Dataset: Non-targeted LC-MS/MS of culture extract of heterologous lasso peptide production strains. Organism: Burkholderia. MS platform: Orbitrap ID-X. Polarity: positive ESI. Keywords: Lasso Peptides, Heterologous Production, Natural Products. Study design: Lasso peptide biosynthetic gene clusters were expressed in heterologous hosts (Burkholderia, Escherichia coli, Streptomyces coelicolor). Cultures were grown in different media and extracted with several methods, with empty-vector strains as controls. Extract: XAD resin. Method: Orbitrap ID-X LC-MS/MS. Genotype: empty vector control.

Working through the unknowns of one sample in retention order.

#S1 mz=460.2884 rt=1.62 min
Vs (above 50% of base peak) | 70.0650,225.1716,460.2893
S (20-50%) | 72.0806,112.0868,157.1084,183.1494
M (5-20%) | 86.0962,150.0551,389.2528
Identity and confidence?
Tentative composition C19H38N7O6+.
Peak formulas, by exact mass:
- m/z 70.0650 C4H8N+
- m/z 72.0806 C4H10N+
- m/z 86.0962 C5H12N+
- m/z 112.0868 C5H10N3+
- m/z 150.0551 C8H8NO2+
- m/z 157.1084 C6H13N4O+
- m/z 183.1494 C10H19N2O+
- m/z 225.1716 C11H21N4O+
- m/z 460.2893 C19H38N7O6+ precursor

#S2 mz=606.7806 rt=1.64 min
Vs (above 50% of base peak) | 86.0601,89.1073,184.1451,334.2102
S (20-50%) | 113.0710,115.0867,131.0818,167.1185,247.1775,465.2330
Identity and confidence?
Small ions: 167.1185 C9H15N2O+, 131.0818 C5H11N2O2+, 115.0867 C5H11N2O+, 113.0710 C5H9N2O+, 89.1073 C4H13N2+, 86.0601 C4H8NO+. Formula: undetermined. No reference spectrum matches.

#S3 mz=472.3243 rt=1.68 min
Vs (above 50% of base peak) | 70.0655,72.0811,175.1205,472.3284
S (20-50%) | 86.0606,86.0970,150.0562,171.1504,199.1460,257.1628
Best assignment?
Small ions: 86.0970 C5H12N+, 86.0606 C4H8NO+, 72.0811 C4H10N+, 70.0655 C4H8N+. Commonly read as 86.0970 (leucine or isoleucine immonium), 70.0655 (proline immonium), though other structures fit. Formula: undetermined. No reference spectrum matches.

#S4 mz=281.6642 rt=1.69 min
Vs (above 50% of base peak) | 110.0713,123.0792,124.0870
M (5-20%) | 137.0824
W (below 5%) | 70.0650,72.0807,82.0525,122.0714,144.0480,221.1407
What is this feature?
Formula: undetermined. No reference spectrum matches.

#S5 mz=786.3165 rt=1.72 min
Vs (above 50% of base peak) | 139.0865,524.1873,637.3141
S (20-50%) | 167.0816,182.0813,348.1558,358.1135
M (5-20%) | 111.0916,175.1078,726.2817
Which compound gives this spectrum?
Small ions: 167.0816 C8H11N2O2+, 139.0865 C7H11N2O+, 111.0916 C6H11N2+. Formula: undetermined. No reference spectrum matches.

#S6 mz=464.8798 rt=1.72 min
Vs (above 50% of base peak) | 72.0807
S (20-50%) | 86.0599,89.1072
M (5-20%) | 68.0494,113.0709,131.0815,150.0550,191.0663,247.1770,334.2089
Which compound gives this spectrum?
Small ions: 131.0815 C5H11N2O2+, 113.0709 C5H9N2O+, 89.1072 C4H13N2+, 86.0599 C4H8NO+, 72.0807 C4H10N+, 68.0494 C4H6N+. Formula: undetermined. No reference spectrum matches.

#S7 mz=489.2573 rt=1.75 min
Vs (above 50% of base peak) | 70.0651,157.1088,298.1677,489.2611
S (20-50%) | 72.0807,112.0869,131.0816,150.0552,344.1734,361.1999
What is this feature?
Small ions: 157.1088 C6H13N4O+, 131.0816 C5H11N2O2+, 112.0869 C5H10N3+, 72.0807 C4H10N+, 70.0651 C4H8N+. Commonly read as 70.0651 (proline immonium), though other structures fit. Ranked ion formulas (unconfirmed): C21H37N4O9+ (score 0.32, explains 96%). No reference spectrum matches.

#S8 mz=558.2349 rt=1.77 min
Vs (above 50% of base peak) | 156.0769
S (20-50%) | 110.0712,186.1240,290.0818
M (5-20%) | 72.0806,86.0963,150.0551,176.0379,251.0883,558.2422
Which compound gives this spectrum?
Small ions: 156.0769 C6H10N3O2+, 110.0712 C5H8N3+, 86.0963 C5H12N+, 72.0806 C4H10N+. Commonly read as 110.0712 (histidine immonium), though other structures fit. Formula: undetermined. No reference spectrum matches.

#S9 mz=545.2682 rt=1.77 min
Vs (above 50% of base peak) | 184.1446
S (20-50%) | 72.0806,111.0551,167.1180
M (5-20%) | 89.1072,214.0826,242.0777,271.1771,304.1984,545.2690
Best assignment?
Small ions: 167.1180 C9H15N2O+, 111.0551 C5H7N2O+, 89.1072 C4H13N2+, 72.0806 C4H10N+. Formula: undetermined. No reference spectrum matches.

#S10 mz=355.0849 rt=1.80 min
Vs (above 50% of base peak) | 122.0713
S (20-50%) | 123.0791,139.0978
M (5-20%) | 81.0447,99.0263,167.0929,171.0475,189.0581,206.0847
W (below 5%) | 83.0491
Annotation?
Small ions: 167.0929 C7H11N4O+, 139.0978 C6H11N4+, 122.0713 C6H8N3+, 81.0447 C4H5N2+. Formula: undetermined. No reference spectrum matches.

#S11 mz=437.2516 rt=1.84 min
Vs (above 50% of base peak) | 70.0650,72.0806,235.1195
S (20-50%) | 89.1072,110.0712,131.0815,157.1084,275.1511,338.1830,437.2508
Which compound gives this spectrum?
Tentative composition C20H33N6O5+.
Peak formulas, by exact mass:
- m/z 70.0650 C4H8N+
- m/z 72.0806 C4H10N+
- m/z 89.1072 C4H13N2+
- m/z 110.0712 C5H8N3+
- m/z 131.0815 C5H11N2O2+
- m/z 157.1084 C6H13N4O+
- m/z 235.1195 C11H15N4O2+
- m/z 275.1511 C14H19N4O2+
- m/z 338.1830 C15H24N5O4+
- m/z 437.2508 C20H33N6O5+ precursor
Structure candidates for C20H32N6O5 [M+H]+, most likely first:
- Val-Arg-Tyr, CC(C)C(N)C(=O)NC(CCCN=C(N)N)C(=O)NC(Cc1ccc(O)cc1)C(=O)O 9%
- Val-Tyr-Arg, CC(C)C(N)C(=O)NC(Cc1ccc(O)cc1)C(=O)NC(CCCN=C(N)N)C(=O)O 5%
- other 86%

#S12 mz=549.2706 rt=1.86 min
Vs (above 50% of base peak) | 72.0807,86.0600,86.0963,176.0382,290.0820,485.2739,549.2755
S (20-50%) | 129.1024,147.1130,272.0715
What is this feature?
Small ions: 147.1130 C6H15N2O2+, 129.1024 C6H13N2O+, 86.0963 C5H12N+, 86.0600 C4H8NO+, 72.0807 C4H10N+. Commonly read as 86.0963 (leucine or isoleucine immonium), though other structures fit. Formula: undetermined. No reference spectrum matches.

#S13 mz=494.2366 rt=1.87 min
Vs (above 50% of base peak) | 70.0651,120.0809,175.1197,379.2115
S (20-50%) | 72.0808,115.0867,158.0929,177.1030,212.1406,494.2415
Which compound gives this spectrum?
Tentative composition C21H32N7O7+.
Peak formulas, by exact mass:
- m/z 70.0651 C4H8N+
- m/z 72.0808 C4H10N+
- m/z 115.0867 C5H11N2O+
- m/z 120.0809 C8H10N+
- m/z 158.0929 C6H12N3O2+
- m/z 175.1197 C6H15N4O2+
- m/z 177.1030 C10H13N2O+
- m/z 494.2415 C21H32N7O7+ precursor

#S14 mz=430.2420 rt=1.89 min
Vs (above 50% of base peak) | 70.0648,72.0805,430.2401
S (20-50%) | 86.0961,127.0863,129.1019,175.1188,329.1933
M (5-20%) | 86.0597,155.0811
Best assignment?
Small ions: 129.1019 C6H13N2O+, 127.0863 C6H11N2O+, 86.0961 C5H12N+, 86.0597 C4H8NO+, 72.0805 C4H10N+, 70.0648 C4H8N+. Commonly read as 86.0961 (leucine or isoleucine immonium), 70.0648 (proline immonium), though other structures fit. Formula: undetermined. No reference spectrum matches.

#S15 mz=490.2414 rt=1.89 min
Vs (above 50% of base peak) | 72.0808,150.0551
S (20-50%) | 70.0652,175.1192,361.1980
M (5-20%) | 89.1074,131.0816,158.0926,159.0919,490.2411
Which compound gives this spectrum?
Tentative composition C22H32N7O6+. Another ion of the same compound would help confirm this.
Peak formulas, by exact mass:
- m/z 70.0652 C4H8N+
- m/z 72.0808 C4H10N+
- m/z 89.1074 C4H13N2+
- m/z 131.0816 C5H11N2O2+
- m/z 150.0551 C8H8NO2+
- m/z 158.0926 C6H12N3O2+
- m/z 159.0919 C10H11N2+
- m/z 175.1192 C6H15N4O2+
- m/z 361.1980 C17H25N6O3+
- m/z 490.2411 C22H32N7O6+ precursor

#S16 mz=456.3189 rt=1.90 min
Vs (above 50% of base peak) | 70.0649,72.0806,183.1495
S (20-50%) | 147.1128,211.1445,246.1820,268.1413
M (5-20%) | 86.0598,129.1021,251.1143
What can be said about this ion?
C22H42N5O5+; most likely C22H41N5O5 as [M+H]+. No structure assigned.
Peak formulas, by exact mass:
- m/z 70.0649 C4H8N+
- m/z 72.0806 C4H10N+
- m/z 86.0598 C4H8NO+
- m/z 129.1021 C6H13N2O+
- m/z 147.1128 C6H15N2O2+
- m/z 183.1495 C10H19N2O+
- m/z 211.1445 C11H19N2O2+
- m/z 246.1820 C11H24N3O3+
- m/z 268.1413 C11H18N5O3+

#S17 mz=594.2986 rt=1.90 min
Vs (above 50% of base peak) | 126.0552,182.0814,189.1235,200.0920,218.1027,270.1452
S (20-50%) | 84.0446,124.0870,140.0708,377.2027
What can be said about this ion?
Small ions: 140.0708 C7H10NO2+, 126.0552 C6H8NO2+, 124.0870 C6H10N3+, 84.0446 C4H6NO+. Commonly read as 84.0446 (glutamate or glutamine fragment), though other structures fit. Ranked ion formulas (unconfirmed): C24H44N5O12+ (score 0.08, explains 100%). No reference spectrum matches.

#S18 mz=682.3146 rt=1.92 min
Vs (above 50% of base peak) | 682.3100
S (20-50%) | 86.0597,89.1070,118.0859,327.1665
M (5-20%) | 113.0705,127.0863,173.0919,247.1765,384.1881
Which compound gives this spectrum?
Small ions: 173.0919 C7H13N2O3+, 127.0863 C6H11N2O+, 118.0859 C5H12NO2+, 113.0705 C5H9N2O+, 89.1070 C4H13N2+, 86.0597 C4H8NO+. Formula: undetermined. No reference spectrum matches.

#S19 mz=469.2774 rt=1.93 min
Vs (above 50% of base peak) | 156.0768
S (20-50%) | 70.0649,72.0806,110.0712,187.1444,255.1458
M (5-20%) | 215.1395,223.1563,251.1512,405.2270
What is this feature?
C21H37N6O6+; most likely C21H36N6O6 as [M+H]+. No structure assigned.
Peak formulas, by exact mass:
- m/z 70.0649 C4H8N+
- m/z 72.0806 C4H10N+
- m/z 110.0712 C5H8N3+
- m/z 156.0768 C6H10N3O2+
- m/z 187.1444 C9H19N2O2+
- m/z 215.1395 C10H19N2O3+
- m/z 223.1563 C11H19N4O+
- m/z 251.1512 C12H19N4O2+
- m/z 255.1458 C11H19N4O3+

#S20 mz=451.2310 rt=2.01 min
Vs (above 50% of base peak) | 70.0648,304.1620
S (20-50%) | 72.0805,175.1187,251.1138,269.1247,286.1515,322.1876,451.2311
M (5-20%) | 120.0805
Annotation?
Tentatively Glu-Arg-Phe, NC(N)=NCCCC(NC(=O)C(N)CCC(=O)O)C(=O)NC(Cc1ccccc1)C(=O)O or a related isomer (C20H30N6O6, [M+H]+). Class: Polypeptides.
Peak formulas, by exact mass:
- m/z 70.0648 C4H8N+
- m/z 72.0805 C4H10N+
- m/z 120.0805 C8H10N+
- m/z 175.1187 C6H15N4O2+
- m/z 251.1138 C11H15N4O3+
- m/z 269.1247 C11H17N4O4+
- m/z 286.1515 C11H20N5O4+
- m/z 304.1620 C11H22N5O5+
- m/z 322.1876 C15H24N5O3+
- m/z 451.2311 C20H31N6O6+ precursor
Structure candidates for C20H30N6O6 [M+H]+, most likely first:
- Glu-Arg-Phe, NC(N)=NCCCC(NC(=O)C(N)CCC(=O)O)C(=O)NC(Cc1ccccc1)C(=O)O 59%
- other 41%

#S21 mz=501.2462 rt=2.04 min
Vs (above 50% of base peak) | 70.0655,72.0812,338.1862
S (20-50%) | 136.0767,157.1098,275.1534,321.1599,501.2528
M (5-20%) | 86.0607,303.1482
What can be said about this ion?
C24H33N6O6+; most likely C24H32N6O6 as [M+H]+. No structure assigned.
Peak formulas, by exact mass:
- m/z 70.0655 C4H8N+
- m/z 72.0812 C4H10N+
- m/z 86.0607 C4H8NO+
- m/z 136.0767 C8H10NO+
- m/z 275.1534 C19H19N2+
- m/z 303.1482 C18H17N5+•
- m/z 321.1599 C20H21N2O2+
- m/z 338.1862 C20H24N3O2+
Structure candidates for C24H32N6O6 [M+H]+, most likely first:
- Arg-Tyr-Tyr, NC(N)=NCCCC(N)C(=O)NC(Cc1ccc(O)cc1)C(=O)NC(Cc1ccc(O)cc1)C(=O)O 53%
- other 47%

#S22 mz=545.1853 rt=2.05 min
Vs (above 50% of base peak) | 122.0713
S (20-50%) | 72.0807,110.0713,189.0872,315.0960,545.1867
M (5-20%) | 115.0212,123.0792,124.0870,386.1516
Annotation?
Small ions: 124.0870 C6H10N3+, 122.0713 C6H8N3+, 110.0713 C5H8N3+, 72.0807 C4H10N+. Commonly read as 110.0713 (histidine immonium), though other structures fit. Formula: undetermined. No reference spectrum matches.

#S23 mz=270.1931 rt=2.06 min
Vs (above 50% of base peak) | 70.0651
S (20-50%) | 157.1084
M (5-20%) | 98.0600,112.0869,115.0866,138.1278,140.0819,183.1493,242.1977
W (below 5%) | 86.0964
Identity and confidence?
Tentatively cyclo(L-Leu-Arg), CC(C)CC1NC(=O)C(CCCNC(=N)N)NC1=O or a related isomer (C12H23N5O2, [M+H]+). Class: Carboxylic acids and derivatives.
Peak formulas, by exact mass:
- m/z 70.0651 C4H8N+
- m/z 86.0964 C5H12N+
- m/z 98.0600 C5H8NO+
- m/z 112.0869 C5H10N3+
- m/z 115.0866 C5H11N2O+
- m/z 138.1278 C9H16N+
- m/z 140.0819 C6H10N3O+
- m/z 157.1084 C6H13N4O+
- m/z 183.1493 C10H19N2O+
- m/z 242.1977 C11H24N5O+
Structure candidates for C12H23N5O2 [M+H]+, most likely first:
- cyclo(L-Leu-Arg), CC(C)CC1NC(=O)C(CCCNC(=N)N)NC1=O 32%
- CCC(C)C1NC(=O)C(CCCNC(=N)N)NC1=O (in silico) 5%
- other 63%

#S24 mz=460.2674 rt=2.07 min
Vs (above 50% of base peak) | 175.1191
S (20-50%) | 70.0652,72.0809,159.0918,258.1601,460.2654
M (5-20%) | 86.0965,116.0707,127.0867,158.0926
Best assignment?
C22H34N7O4+; most likely C22H33N7O4 as [M+H]+. No structure assigned.
Peak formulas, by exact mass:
- m/z 70.0652 C4H8N+
- m/z 72.0809 C4H10N+
- m/z 86.0965 C5H12N+
- m/z 116.0707 C5H10NO2+
- m/z 127.0867 C6H11N2O+
- m/z 158.0926 C6H12N3O2+
- m/z 159.0918 C10H11N2+
- m/z 175.1191 C6H15N4O2+
- m/z 258.1601 C15H20N3O+
- m/z 460.2654 C22H34N7O4+ precursor
Structure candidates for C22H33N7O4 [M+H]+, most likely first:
- tryptophylvalylarginine, CC(C)C(NC(=O)C(N)Cc1c[nH]c2ccccc12)C(=O)NC(CCCN=C(N)N)C(=O)O 20%
- CC(C)C(N)C(=O)NC(Cc1c[nH]c2ccccc12)C(=O)NC(CCCN=C(N)N)C(=O)O 13%
- CCCC(NC(=O)C(N)Cc1c[nH]c2ccccc12)C(=O)NC(CCCNC(=N)N)C(=O)O (in silico) 3%
- other 64%

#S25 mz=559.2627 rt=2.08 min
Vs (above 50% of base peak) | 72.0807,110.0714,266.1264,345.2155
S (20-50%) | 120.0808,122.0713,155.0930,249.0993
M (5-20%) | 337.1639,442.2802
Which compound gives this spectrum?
Small ions: 155.0930 C6H11N4O+, 122.0713 C6H8N3+, 120.0808 C8H10N+, 110.0714 C5H8N3+, 72.0807 C4H10N+. Commonly read as 120.0808 (phenylalanine immonium), 110.0714 (histidine immonium), though other structures fit. Ranked ion formulas (unconfirmed): C24H39N4O11+ (score 0.08, explains 100%). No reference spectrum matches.

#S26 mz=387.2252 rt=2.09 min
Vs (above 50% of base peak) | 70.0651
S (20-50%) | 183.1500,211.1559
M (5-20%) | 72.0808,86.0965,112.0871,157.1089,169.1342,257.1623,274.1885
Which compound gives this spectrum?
Tentative composition C17H31N4O6+. A better scan would help confirm this.
Peak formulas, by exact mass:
- m/z 70.0651 C4H8N+
- m/z 72.0808 C4H10N+
- m/z 86.0965 C5H12N+
- m/z 112.0871 C5H10N3+
- m/z 157.1089 C6H13N4O+
- m/z 169.1342 C9H17N2O+
- m/z 183.1500 C10H19N2O+
- m/z 211.1559 C10H19N4O+

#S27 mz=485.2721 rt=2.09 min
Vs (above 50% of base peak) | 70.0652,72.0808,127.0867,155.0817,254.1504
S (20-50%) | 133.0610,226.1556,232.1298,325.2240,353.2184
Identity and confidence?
Tentative composition C21H37N6O7+. Another ion of the same compound would help confirm this.
Peak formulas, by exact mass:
- m/z 70.0652 C4H8N+
- m/z 72.0808 C4H10N+
- m/z 127.0867 C6H11N2O+
- m/z 133.0610 C4H9N2O3+
- m/z 155.0817 C7H11N2O2+
- m/z 226.1556 C11H20N3O2+
- m/z 232.1298 C9H18N3O4+
- m/z 254.1504 C12H20N3O3+
- m/z 325.2240 C16H29N4O3+
- m/z 353.2184 C17H29N4O4+

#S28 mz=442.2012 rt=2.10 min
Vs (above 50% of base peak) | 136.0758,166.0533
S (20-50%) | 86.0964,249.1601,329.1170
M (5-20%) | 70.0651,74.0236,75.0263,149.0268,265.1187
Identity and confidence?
C20H32N3O6S+; most likely C20H31N3O6S as [M+H]+. No structure assigned. Class: Polypeptides.
Peak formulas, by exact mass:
- m/z 70.0651 C4H8N+
- m/z 74.0236 C2H4NO2+
- m/z 75.0263 C3H7S+
- m/z 86.0964 C5H12N+
- m/z 136.0758 C8H10NO+
- m/z 149.0268 C5H9O3S+
- m/z 166.0533 C5H12NO3S+
- m/z 249.1601 C14H21N2O2+
- m/z 265.1187 C13H17N2O4+
- m/z 329.1170 C14H21N2O5S+

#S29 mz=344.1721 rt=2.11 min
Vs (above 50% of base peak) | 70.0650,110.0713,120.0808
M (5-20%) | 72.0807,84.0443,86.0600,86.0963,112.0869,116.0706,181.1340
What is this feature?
Tentative composition C17H22N5O3+.
Peak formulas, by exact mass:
- m/z 70.0650 C4H8N+
- m/z 72.0807 C4H10N+
- m/z 84.0443 C4H6NO+
- m/z 86.0600 C4H8NO+
- m/z 86.0963 C5H12N+
- m/z 110.0713 C5H8N3+
- m/z 112.0869 C5H10N3+
- m/z 116.0706 C5H10NO2+
- m/z 120.0808 C8H10N+
- m/z 181.1340 C10H17N2O+

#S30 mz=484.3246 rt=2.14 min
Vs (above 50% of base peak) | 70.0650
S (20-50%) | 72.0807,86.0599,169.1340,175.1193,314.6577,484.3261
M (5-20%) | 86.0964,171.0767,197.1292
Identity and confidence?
C22H42N7O5+; most likely C22H41N7O5 as [M+H]+. No structure assigned. A better scan would help confirm this.
Peak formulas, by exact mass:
- m/z 70.0650 C4H8N+
- m/z 72.0807 C4H10N+
- m/z 86.0599 C4H8NO+
- m/z 86.0964 C5H12N+
- m/z 169.1340 C9H17N2O+
- m/z 171.0767 C7H11N2O3+
- m/z 175.1193 C6H15N4O2+
- m/z 197.1292 C10H17N2O2+
- m/z 484.3261 C22H42N7O5+ precursor

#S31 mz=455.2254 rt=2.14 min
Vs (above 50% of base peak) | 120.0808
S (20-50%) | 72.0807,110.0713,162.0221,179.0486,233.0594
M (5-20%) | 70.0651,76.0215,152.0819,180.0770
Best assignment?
Tentative composition C19H31N6O7+. The call may need more than this one scan.
Peak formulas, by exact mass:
- m/z 70.0651 C4H8N+
- m/z 72.0807 C4H10N+
- m/z 110.0713 C5H8N3+
- m/z 120.0808 C8H10N+
- m/z 152.0819 C7H10N3O+
- m/z 179.0486 C13H7O+
- m/z 180.0770 C8H10N3O2+
Structure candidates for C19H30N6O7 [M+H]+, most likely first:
- NC(=O)CCC(NC(=O)C1CCCN1C(=O)CNC(=O)C1CCCN1)C(=O)NCC(=O)O 8%
- NCC(=O)N1CCCC1C(=O)N1CCCC1C(=O)NC(CCC(N)=O)C(=O)NCC(=O)O (in silico) 6%
- other 86%

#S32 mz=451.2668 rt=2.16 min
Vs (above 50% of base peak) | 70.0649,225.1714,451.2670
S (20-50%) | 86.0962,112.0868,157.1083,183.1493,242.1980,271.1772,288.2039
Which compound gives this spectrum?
C21H35N6O5+; most likely C21H34N6O5 as [M+H]+. No structure assigned. Class: Polypeptides.
Peak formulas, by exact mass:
- m/z 70.0649 C4H8N+
- m/z 86.0962 C5H12N+
- m/z 112.0868 C5H10N3+
- m/z 157.1083 C6H13N4O+
- m/z 183.1493 C10H19N2O+
- m/z 225.1714 C11H21N4O+
- m/z 242.1980 C11H24N5O+
- m/z 271.1772 C12H23N4O3+
- m/z 288.2039 C12H26N5O3+
- m/z 451.2670 C21H35N6O5+ precursor
Structure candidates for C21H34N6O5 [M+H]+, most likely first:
- arginyl-isoleucyl-tyrosine, CCC(C)C(NC(=O)C(N)CCCNC(=N)N)C(=O)NC(Cc1ccc(O)cc1)C(=O)O 16%
- Arg-Leu-Tyr, CC(C)CC(NC(=O)C(N)CCCN=C(N)N)C(=O)NC(Cc1ccc(O)cc1)C(=O)O 9%
- other 75%

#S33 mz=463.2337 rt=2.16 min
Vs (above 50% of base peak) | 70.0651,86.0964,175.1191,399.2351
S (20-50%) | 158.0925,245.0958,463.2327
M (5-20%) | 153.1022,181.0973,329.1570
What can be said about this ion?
Tentative composition C18H35N6O6S+.
Peak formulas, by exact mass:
- m/z 70.0651 C4H8N+
- m/z 86.0964 C5H12N+
- m/z 153.1022 C8H13N2O+
- m/z 158.0925 C6H12N3O2+
- m/z 175.1191 C6H15N4O2+
- m/z 181.0973 C9H13N2O2+
- m/z 329.1570 C12H21N6O5+
- m/z 399.2351 C17H31N6O5+
- m/z 463.2327 C18H35N6O6S+ precursor

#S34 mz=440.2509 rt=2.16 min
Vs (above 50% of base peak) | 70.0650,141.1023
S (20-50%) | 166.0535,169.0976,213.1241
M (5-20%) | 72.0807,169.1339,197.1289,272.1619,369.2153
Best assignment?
C20H34N5O6+; most likely C20H33N5O6 as [M+H]+. No structure assigned.
Peak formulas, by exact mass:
- m/z 70.0650 C4H8N+
- m/z 72.0807 C4H10N+
- m/z 141.1023 C7H13N2O+
- m/z 166.0535 C11H6N2+•
- m/z 169.0976 C8H13N2O2+
- m/z 169.1339 C9H17N2O+
- m/z 197.1289 C10H17N2O2+
- m/z 213.1241 C10H17N2O3+
